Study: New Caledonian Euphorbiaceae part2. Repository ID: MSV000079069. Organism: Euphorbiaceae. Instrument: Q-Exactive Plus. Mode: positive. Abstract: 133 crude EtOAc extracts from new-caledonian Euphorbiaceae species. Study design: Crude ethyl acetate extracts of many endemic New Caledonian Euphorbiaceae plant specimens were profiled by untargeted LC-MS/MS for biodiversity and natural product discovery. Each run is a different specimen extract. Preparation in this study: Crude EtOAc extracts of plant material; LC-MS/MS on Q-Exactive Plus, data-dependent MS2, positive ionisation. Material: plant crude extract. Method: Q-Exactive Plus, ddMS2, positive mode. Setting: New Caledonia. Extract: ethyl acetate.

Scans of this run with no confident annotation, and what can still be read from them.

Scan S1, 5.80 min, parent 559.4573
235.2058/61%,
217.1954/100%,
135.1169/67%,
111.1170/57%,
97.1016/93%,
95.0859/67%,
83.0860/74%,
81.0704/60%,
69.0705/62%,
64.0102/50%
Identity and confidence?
Low-mass fragments fit 111.1170 C8H15+, 97.1016 C7H13+, 95.0859 C7H11+, 83.0860 C6H11+, 81.0704 C6H9+, 69.0705 C5H9+.

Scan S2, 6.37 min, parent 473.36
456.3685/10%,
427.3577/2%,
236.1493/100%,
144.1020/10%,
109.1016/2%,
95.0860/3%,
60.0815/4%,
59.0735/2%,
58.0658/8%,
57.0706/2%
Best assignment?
Low-mass fragments fit 144.1020 C7H14NO2+, 58.0658 C3H8N+.

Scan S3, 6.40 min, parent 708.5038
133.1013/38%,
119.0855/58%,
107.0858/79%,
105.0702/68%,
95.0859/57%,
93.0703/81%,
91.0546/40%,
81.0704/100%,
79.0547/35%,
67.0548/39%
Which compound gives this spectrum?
Low-mass fragments fit 119.0855 C9H11+, 107.0858 C8H11+, 105.0702 C8H9+, 95.0859 C7H11+, 93.0703 C7H9+, 91.0546 C7H7+, 81.0704 C6H9+, 79.0547 C6H7+, 67.0548 C5H7+. Commonly read as 91.0546 (benzyl or tropylium), though other structures fit.

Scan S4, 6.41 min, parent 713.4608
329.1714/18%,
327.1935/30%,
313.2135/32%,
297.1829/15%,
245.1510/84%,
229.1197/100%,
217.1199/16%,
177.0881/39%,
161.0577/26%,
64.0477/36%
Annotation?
Not annotated.

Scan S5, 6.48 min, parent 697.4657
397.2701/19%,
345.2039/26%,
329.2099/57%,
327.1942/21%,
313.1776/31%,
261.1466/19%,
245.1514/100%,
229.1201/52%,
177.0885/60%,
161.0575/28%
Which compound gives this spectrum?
Not annotated.

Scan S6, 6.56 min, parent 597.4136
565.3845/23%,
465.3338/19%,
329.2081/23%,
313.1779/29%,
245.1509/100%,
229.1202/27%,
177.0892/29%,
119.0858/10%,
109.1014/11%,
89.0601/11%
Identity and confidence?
Low-mass fragments fit 119.0858 C9H11+, 109.1014 C8H13+, 89.0601 C4H9O2+.

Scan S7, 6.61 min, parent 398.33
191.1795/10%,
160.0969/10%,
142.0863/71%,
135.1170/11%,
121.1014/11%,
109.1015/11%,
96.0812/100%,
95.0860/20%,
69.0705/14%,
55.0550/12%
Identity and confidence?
Low-mass fragments fit 160.0969 C7H14NO3+, 142.0863 C7H12NO2+, 109.1015 C8H13+, 96.0812 C6H10N+, 95.0860 C7H11+, 69.0705 C5H9+, 55.0550 C4H7+.

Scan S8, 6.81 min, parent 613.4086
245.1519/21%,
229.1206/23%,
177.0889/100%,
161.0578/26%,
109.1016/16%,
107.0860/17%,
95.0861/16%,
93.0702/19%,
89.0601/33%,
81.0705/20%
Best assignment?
Low-mass fragments fit 109.1016 C8H13+, 107.0860 C8H11+, 95.0861 C7H11+, 93.0702 C7H9+, 89.0601 C4H9O2+, 81.0705 C6H9+. Commonly read as 89.0601 (polyethylene glycol unit), though other structures fit.

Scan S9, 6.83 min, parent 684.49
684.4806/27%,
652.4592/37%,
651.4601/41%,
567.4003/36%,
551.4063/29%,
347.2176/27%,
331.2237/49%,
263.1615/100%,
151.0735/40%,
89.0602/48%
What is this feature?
Low-mass fragments fit 89.0602 C4H9O2+. Commonly read as 89.0602 (polyethylene glycol unit), though other structures fit.

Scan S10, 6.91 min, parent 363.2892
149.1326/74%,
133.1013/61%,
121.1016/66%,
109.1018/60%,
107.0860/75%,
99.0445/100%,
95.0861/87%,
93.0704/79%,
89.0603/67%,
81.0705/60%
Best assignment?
Low-mass fragments fit 149.1326 C11H17+, 109.1018 C8H13+, 107.0860 C8H11+, 99.0445 C5H7O2+, 95.0861 C7H11+, 93.0704 C7H9+, 89.0603 C4H9O2+, 81.0705 C6H9+. Commonly read as 89.0603 (polyethylene glycol unit), though other structures fit.

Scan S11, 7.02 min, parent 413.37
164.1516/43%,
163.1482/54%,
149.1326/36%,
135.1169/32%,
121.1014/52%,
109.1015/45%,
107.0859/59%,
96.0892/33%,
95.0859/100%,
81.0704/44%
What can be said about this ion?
Low-mass fragments fit 163.1482 C12H19+, 149.1326 C11H17+, 109.1015 C8H13+, 107.0859 C8H11+, 95.0859 C7H11+, 81.0704 C6H9+.

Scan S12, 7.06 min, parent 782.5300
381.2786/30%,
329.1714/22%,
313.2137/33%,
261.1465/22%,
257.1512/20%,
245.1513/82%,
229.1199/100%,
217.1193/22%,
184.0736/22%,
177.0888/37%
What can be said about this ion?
Unassigned.

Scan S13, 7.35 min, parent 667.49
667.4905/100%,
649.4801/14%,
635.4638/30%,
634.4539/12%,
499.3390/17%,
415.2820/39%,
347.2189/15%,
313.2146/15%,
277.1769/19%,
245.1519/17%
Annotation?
No confident match or formula.

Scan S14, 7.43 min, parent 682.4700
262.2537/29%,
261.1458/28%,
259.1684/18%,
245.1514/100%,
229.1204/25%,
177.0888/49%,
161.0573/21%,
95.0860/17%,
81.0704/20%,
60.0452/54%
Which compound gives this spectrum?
Low-mass fragments fit 95.0860 C7H11+, 81.0704 C6H9+, 60.0452 C2H6NO+.

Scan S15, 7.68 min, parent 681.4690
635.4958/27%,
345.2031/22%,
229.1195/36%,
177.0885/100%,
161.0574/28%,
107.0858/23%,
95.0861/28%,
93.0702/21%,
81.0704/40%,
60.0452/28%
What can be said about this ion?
Low-mass fragments fit 107.0858 C8H11+, 95.0861 C7H11+, 93.0702 C7H9+, 81.0704 C6H9+, 60.0452 C2H6NO+.

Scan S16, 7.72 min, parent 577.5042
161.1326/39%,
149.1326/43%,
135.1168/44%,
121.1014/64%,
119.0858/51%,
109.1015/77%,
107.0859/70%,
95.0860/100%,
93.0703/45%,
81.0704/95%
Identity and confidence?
Low-mass fragments fit 161.1326 C12H17+, 149.1326 C11H17+, 119.0858 C9H11+, 109.1015 C8H13+, 107.0859 C8H11+, 95.0860 C7H11+, 93.0703 C7H9+, 81.0704 C6H9+.

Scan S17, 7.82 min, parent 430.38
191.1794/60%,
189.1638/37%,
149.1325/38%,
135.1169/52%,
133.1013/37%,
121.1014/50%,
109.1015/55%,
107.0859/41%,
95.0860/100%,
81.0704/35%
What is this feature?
Low-mass fragments fit 149.1325 C11H17+, 109.1015 C8H13+, 107.0859 C8H11+, 95.0860 C7H11+, 81.0704 C6H9+.

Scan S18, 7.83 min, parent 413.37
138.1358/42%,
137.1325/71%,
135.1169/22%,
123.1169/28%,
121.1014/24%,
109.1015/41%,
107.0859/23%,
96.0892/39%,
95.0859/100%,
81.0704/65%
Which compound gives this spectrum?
Low-mass fragments fit 137.1325 C10H17+, 123.1169 C9H15+, 109.1015 C8H13+, 107.0859 C8H11+, 95.0859 C7H11+, 81.0704 C6H9+.

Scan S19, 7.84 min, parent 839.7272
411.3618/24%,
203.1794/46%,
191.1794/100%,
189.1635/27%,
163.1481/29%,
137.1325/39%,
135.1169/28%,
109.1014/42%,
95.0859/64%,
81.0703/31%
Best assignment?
Low-mass fragments fit 163.1481 C12H19+, 137.1325 C10H17+, 109.1014 C8H13+, 95.0859 C7H11+, 81.0703 C6H9+.

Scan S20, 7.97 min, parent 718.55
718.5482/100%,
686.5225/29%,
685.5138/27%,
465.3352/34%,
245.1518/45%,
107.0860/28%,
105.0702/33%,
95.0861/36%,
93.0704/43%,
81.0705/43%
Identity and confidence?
Low-mass fragments fit 107.0860 C8H11+, 105.0702 C8H9+, 95.0861 C7H11+, 93.0704 C7H9+, 81.0705 C6H9+.

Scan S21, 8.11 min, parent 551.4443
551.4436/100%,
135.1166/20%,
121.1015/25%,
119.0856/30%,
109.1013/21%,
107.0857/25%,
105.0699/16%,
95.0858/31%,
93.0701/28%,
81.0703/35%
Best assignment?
Low-mass fragments fit 119.0856 C9H11+, 109.1013 C8H13+, 107.0857 C8H11+, 105.0699 C8H9+, 95.0858 C7H11+, 93.0701 C7H9+, 81.0703 C6H9+.

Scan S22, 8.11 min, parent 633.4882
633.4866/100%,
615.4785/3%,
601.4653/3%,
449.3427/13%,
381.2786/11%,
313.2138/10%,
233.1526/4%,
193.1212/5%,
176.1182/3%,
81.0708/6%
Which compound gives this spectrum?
No confident match or formula.

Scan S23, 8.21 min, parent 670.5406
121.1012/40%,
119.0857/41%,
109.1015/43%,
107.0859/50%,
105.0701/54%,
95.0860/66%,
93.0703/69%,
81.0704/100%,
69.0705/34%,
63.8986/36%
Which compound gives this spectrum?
Low-mass fragments fit 119.0857 C9H11+, 109.1015 C8H13+, 107.0859 C8H11+, 105.0701 C8H9+, 95.0860 C7H11+, 93.0703 C7H9+, 81.0704 C6H9+, 69.0705 C5H9+.

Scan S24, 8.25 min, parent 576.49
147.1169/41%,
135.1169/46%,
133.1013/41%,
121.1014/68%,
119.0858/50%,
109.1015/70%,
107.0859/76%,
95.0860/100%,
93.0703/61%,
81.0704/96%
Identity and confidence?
Low-mass fragments fit 147.1169 C11H15+, 119.0858 C9H11+, 109.1015 C8H13+, 107.0859 C8H11+, 95.0860 C7H11+, 93.0703 C7H9+, 81.0704 C6H9+.

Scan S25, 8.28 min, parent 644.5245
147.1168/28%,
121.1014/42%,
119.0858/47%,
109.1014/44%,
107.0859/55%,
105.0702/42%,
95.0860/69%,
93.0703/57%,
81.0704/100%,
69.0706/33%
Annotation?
Low-mass fragments fit 147.1168 C11H15+, 119.0858 C9H11+, 109.1014 C8H13+, 107.0859 C8H11+, 105.0702 C8H9+, 95.0860 C7H11+, 93.0703 C7H9+, 81.0704 C6H9+, 69.0706 C5H9+.

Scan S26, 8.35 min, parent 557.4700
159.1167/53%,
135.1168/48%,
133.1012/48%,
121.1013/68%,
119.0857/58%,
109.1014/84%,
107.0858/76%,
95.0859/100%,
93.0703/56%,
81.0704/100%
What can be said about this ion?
Low-mass fragments fit 159.1167 C12H15+, 119.0857 C9H11+, 109.1014 C8H13+, 107.0858 C8H11+, 95.0859 C7H11+, 93.0703 C7H9+, 81.0704 C6H9+.

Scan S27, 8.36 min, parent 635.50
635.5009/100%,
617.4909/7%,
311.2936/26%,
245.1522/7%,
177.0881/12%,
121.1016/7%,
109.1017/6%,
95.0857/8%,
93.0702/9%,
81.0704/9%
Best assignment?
Low-mass fragments fit 109.1017 C8H13+, 95.0857 C7H11+, 93.0702 C7H9+, 81.0704 C6H9+.

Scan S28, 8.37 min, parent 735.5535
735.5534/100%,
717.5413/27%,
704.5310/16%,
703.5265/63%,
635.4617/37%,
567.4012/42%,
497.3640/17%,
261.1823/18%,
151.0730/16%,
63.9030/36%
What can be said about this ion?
No annotation.

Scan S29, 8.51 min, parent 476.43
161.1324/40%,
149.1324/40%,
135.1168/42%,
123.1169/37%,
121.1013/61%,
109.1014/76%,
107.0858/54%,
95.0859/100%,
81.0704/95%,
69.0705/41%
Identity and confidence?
Low-mass fragments fit 161.1324 C12H17+, 149.1324 C11H17+, 123.1169 C9H15+, 109.1014 C8H13+, 107.0858 C8H11+, 95.0859 C7H11+, 81.0704 C6H9+, 69.0705 C5H9+.

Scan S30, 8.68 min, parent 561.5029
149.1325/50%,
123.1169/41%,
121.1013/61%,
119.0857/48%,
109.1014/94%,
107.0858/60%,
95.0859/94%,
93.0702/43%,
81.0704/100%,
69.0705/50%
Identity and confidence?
Low-mass fragments fit 149.1325 C11H17+, 123.1169 C9H15+, 119.0857 C9H11+, 109.1014 C8H13+, 107.0858 C8H11+, 95.0859 C7H11+, 93.0702 C7H9+, 81.0704 C6H9+, 69.0705 C5H9+.
